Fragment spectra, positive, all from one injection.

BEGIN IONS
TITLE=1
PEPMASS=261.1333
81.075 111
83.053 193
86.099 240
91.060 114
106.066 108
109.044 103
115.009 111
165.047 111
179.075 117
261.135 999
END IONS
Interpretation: Fragments with one fitting formula: 106.066 C7H8N+. Elutes at 2.3 min.

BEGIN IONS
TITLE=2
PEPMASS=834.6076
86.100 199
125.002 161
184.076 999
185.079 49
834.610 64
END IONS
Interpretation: Likely the lipid PC 40:6 (C48H84NO8P, [M+H]+). A better scan would help confirm this. Estimated probability 0.83. Elutes at 7.5 min.

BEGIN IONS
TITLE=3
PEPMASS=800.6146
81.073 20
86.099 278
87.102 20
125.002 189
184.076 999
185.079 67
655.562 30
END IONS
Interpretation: Best ion formula, uncertain: C45H87NO8P+. A better scan would help confirm this. Estimated probability 0.77. Elutes at 6.7 min.

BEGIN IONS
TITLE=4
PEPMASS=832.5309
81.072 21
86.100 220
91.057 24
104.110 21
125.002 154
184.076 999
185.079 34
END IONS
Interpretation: Best ion formula, uncertain: C45H80KNO8P+. Elutes at 4.5 min.

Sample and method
Mass spectrometer: maXis
Sample: run type: pooled QC
Title: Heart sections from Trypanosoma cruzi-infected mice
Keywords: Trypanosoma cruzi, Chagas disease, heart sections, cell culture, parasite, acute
